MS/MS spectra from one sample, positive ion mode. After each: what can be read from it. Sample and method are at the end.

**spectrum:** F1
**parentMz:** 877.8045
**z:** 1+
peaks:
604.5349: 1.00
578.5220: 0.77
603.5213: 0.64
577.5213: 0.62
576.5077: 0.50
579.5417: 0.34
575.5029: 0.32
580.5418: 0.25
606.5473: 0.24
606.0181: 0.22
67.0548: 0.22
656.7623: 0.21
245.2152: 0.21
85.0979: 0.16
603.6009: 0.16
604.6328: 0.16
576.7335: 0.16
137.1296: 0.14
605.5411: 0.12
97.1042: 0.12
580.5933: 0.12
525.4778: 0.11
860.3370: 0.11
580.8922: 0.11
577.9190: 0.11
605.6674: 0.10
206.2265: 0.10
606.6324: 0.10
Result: Ion formula probably C55H106NO6+. What was isolated is the M+1 isotope of that ion. Eluted at 11.1 min.

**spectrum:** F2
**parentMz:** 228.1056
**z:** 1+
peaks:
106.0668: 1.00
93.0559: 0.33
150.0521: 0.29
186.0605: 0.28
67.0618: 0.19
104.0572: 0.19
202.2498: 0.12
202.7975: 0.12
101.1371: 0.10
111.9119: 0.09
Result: Ion formula probably C11H18NO2S+. This spectrum alone may not be enough to confirm it. Much of the strong signal is not assigned to this ion. Eluted at 11.5 min.

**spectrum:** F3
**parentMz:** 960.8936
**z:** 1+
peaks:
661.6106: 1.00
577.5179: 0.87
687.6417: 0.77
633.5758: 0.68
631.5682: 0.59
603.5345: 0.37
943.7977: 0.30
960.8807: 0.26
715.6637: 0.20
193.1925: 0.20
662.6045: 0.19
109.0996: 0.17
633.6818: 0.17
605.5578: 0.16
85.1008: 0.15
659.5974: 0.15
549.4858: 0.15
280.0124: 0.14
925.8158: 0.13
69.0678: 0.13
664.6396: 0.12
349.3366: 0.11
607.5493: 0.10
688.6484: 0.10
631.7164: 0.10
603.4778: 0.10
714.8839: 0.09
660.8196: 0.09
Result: No confident formula. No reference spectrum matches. Eluted at 11.9 min.

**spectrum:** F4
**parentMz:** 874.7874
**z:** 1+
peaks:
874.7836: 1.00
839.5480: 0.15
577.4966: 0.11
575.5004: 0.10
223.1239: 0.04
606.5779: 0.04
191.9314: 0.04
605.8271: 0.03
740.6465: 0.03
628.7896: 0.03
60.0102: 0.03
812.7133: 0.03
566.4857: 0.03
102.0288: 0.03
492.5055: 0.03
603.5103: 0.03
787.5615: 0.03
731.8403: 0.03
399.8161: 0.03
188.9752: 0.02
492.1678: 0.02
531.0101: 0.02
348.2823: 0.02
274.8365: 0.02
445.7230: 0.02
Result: Ion formula probably C55H104NO6+. Eluted at 11.1 min.

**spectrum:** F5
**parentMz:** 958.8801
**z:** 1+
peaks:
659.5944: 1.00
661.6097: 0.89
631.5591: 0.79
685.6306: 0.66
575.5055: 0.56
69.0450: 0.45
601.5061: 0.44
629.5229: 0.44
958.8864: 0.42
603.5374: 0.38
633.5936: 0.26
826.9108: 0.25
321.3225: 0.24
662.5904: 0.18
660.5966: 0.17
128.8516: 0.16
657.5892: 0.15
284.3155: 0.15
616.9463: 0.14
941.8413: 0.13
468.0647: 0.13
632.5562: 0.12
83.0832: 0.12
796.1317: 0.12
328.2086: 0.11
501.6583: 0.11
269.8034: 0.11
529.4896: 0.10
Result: Ion formula probably C61H116NO6+. Eluted at 11.7 min.

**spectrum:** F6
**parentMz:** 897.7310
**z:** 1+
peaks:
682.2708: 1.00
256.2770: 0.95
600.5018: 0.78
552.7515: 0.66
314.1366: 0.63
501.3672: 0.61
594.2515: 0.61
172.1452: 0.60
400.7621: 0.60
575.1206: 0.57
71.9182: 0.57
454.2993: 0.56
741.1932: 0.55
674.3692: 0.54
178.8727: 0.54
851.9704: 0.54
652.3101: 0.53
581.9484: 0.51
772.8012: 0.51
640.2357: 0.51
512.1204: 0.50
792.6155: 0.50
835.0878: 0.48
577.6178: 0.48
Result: Ion formula probably C55H102KO6+. Another ion of the same compound would help confirm this. Eluted at 11.1 min.

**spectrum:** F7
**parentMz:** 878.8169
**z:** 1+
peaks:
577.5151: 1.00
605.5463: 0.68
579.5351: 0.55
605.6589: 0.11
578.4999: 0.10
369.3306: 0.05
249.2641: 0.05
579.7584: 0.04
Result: Ion formula probably C55H108NO6+. This scan alone may not settle the call. Eluted at 11.4 min.

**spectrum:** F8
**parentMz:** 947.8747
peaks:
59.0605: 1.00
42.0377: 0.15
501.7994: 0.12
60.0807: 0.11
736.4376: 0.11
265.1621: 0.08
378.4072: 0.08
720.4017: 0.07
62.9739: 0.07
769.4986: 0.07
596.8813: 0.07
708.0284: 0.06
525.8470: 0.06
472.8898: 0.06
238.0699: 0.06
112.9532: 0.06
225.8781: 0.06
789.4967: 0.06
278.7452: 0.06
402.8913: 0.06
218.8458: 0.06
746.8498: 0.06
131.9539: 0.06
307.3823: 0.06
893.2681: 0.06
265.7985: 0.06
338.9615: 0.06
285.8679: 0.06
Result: No confident formula. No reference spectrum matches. Eluted at 11.7 min.

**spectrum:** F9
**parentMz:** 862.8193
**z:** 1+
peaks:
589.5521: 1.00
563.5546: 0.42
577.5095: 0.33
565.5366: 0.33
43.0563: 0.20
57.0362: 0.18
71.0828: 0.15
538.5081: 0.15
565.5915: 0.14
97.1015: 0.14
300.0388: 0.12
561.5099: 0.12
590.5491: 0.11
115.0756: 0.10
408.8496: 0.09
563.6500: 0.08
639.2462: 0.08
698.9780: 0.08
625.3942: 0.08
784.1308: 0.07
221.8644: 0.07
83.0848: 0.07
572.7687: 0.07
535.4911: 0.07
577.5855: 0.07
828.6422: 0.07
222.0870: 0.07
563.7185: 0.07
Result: No confident formula. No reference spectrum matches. Eluted at 11.5 min.

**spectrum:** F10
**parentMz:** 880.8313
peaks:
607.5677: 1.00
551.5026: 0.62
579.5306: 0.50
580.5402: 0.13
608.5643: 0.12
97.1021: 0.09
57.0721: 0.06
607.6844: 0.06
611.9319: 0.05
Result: Ion formula probably C55H110NO6+. Eluted at 11.8 min.
Peaks:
- 97.1021 C7H13+
- 551.5026 C35H67O4+
- 607.5677 C39H75O4+

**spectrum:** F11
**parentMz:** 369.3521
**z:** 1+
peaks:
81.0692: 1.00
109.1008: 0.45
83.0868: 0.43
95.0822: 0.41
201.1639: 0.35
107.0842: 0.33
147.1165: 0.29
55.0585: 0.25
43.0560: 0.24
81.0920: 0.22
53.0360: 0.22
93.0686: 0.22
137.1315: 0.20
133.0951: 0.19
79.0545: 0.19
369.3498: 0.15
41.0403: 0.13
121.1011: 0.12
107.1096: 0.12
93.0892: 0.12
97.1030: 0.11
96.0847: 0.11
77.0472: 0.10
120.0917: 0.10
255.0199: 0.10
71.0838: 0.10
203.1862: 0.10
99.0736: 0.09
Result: Ion formula probably C27H45+. This scan alone may not settle the call. Eluted at 11.7 min.

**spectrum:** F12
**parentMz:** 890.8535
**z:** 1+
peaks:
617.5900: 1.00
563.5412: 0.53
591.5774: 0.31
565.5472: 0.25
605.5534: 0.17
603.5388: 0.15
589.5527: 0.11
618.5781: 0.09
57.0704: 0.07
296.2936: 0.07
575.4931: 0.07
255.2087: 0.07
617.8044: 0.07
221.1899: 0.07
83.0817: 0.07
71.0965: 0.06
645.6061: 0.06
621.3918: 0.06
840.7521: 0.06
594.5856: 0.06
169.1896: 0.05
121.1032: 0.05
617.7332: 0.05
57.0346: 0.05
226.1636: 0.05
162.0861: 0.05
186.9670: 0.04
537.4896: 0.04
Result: Ion formula probably C57H112NO5+. Eluted at 11.8 min.

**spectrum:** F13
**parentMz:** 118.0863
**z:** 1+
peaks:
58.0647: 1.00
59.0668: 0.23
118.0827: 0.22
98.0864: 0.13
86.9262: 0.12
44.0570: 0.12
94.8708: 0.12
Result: Ion formula probably C5H12NO2+. Eluted at 11.2 min.
Peaks:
- 58.0647 C3H8N+

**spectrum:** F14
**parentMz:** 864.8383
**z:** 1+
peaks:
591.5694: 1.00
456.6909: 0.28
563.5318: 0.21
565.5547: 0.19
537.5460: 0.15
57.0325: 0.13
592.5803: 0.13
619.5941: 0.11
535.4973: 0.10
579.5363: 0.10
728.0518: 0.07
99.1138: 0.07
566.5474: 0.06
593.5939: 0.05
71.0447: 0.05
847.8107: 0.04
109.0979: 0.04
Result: Ion formula probably C55H110NO5+. Eluted at 11.8 min.
Peaks:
- 57.0325 C3H5O+
- 565.5547 C37H73O3+
- 579.5363 C37H71O4+
- 591.5694 C39H75O3+
- 847.8107 C55H107O5+

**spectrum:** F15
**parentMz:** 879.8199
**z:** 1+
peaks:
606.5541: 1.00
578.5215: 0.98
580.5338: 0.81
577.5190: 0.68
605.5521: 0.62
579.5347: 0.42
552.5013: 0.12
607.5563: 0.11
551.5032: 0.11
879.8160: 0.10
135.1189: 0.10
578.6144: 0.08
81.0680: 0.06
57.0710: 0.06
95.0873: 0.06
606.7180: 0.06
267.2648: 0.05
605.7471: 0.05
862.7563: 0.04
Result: The ion is C55H108NO6+. What was isolated is the M+1 isotope of that ion. Eluted at 11.3 min.

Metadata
Run details: run type: pooled QC; method: Q-TOF LC-MS/MS positive mode
Study: Metabolomics Workbench ST000331 - GNPS - Effects of Zinc on GI tract metabolites (Part 2: Prostate)
Repository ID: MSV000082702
